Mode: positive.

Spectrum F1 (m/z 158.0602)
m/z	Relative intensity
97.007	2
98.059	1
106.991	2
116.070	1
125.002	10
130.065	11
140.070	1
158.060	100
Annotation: [M+H-H2O]+ of C10H9NO2, probably Indole-3-acetic acid, O=C(O)Cc1c[nH]c2ccccc12. RT = 86 s

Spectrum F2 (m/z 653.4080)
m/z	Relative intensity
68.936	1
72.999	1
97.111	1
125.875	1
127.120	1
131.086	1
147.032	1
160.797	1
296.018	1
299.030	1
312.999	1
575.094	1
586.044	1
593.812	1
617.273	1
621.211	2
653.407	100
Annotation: Composition C30H62NaO13+; not identified further. Another ion of the same compound would help confirm this. RT = 455 s

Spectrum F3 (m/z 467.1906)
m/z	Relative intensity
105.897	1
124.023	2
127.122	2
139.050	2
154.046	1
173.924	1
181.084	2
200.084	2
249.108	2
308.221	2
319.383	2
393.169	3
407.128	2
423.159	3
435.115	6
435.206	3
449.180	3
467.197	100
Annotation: By mass alone: 139.050 C6H7N2O2+, 127.122 C7H15N2+. RT = 349 s

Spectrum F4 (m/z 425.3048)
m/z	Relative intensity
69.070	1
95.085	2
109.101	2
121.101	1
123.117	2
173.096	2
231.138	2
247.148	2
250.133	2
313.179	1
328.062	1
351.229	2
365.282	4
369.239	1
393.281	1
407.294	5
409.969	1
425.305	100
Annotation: Composition C28H41O3+; not identified further. Estimated probability 0.94. RT = 619 s.
Peaks: 69.070 = C5H9+; 95.085 = C7H11+; 109.101 = C8H13+; 121.101 = C9H13+; 123.117 = C9H15+; 173.096 = C12H13O+; 250.133 = C18H18O+•; 313.179 = C20H25O3+; 351.229 = C24H31O2+ (loss of C4H10O); 365.282 = C26H37O+ (loss of C2H4O2); 425.305 = C28H41O3+ precursor

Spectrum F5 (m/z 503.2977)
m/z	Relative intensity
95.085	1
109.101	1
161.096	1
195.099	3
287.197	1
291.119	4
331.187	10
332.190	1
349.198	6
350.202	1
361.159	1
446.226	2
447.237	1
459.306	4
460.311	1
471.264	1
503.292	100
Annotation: Tentative formulas, best first: C27H44NaO7+ 0.55. Top candidate: [M+Na]+ of C27H44O7. If C27H44NaO7+: assigned ions: 459.306 C26H44NaO5+, 349.198 C18H30NaO5+, 331.187 C18H28NaO4+, 291.119 C14H20NaO5+, 287.197 C17H28NaO2+, 195.099 C9H16NaO3+, 161.096 C11H13O+, 109.101 C8H13+, 95.085 C7H11+. Mass differences fit CO2 to 459.306. RT = 583 s

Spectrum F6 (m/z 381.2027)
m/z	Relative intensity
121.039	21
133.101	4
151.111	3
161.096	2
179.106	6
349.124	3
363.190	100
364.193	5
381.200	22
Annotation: Tentative formulas, best first: C19H29N2O6+ 0.70. Top candidate: [M+H]+ of C19H28N2O6. If C19H29N2O6+: main product ions: 363.190 C19H27N2O5+, 179.106 C11H15O2+, 121.039 C6H5N2O+. Mass differences fit H2O to 363.190. RT = 390 s

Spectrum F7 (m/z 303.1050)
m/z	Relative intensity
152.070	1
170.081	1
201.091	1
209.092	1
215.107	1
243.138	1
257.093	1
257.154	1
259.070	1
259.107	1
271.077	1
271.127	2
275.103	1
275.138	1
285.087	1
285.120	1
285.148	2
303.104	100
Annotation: Mass differences fit CH4O to 271.077. By mass alone: 152.070 C8H10NO2+. RT = 86 s

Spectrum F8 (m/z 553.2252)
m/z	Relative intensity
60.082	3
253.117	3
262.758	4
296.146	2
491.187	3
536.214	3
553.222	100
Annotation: Composition C22H42KO13+; not identified further. Another ion of the same compound would help confirm this. RT = 306 s

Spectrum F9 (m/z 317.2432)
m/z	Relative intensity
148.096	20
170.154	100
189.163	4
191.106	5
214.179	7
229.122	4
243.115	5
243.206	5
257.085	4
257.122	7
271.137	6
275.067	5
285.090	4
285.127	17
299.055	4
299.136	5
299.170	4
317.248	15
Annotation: Ion formula probably C16H33N2O4+. Estimated probability 0.64. RT = 308 s.
Peaks: 148.096 = C6H14NO3+; 170.154 = C10H20NO+; 214.179 = C12H24NO2+; 243.206 = C13H27N2O2+ (loss of C3H6O2)
Ranked candidates for C16H32N2O4 [M+H]+: 0.10 CCCCCCCC(=O)NCCN(CCO)CC(=O)OCC (in silico); 0.04 CCCCCCCC(=O)NCCN(CCO)CCC(=O)OC (in silico); 0.86 other

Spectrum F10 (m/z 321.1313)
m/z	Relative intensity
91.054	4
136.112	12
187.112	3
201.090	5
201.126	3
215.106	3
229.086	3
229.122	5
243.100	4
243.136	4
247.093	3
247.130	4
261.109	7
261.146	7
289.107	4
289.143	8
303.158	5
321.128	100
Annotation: Mass differences fit C2H4O2 to 261.109, C2H2O3 to 247.130. By mass alone: 136.112 C9H14N+, 91.054 C7H7+. RT = 447 s

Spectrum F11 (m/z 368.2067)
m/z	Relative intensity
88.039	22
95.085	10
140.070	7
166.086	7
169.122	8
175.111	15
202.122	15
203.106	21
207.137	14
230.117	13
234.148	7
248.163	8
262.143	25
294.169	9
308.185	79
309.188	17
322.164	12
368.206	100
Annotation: Ion C19H30NO6+, likely [M+H]+ of C19H29NO6; structure open. Likely class: Carboxylic acids and derivatives. Estimated probability 0.73. RT = 324 s.
Peaks: 88.039 = C3H6NO2+; 95.085 = C7H11+; 140.070 = C7H10NO2+; 166.086 = C9H12NO2+; 169.122 = C10H17O2+; 175.111 = C12H15O+; 202.122 = C13H16NO+; 203.106 = C13H15O2+; 207.137 = C13H19O2+; 234.148 = C14H20NO2+; 248.163 = C15H22NO2+; 262.143 = C15H20NO3+; 294.169 = C16H24NO4+ (loss of C3H6O2); 308.185 = C17H26NO4+ (loss of C2H4O2); 322.164 = C17H24NO5+ (loss of C2H6O); 368.206 = C19H30NO6+ precursor

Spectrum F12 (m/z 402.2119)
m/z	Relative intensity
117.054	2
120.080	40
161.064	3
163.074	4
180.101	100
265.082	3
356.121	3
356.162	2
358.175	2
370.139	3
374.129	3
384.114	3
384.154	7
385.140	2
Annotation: Tentative formulas, best first: C19H32NO8+ 0.58. By mass alone: 120.080 C8H10N+. RT = 155 s

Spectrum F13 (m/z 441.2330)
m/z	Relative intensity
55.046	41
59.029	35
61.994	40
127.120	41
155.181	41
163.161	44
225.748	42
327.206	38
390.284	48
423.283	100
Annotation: Composition C19H37O11+; not identified further. Another ion of the same compound would help confirm this. RT = 323 s

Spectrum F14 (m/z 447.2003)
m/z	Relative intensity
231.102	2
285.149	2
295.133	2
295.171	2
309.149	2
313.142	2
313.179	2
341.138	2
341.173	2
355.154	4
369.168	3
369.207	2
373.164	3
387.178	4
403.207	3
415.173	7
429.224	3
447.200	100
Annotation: Ion formula probably C24H31O8+. RT = 476 s

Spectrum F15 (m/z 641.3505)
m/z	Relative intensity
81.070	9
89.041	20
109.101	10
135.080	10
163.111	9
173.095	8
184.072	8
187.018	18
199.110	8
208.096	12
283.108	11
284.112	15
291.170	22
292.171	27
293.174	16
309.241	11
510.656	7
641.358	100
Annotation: By mass alone: 163.111 C11H15O+, 135.080 C9H11O+, 109.101 C8H13+, 81.070 C6H9+. RT = 503 s

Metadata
Source given for the study: environmental samples
Instrument: LTQ Orbitrap Elite
Sample: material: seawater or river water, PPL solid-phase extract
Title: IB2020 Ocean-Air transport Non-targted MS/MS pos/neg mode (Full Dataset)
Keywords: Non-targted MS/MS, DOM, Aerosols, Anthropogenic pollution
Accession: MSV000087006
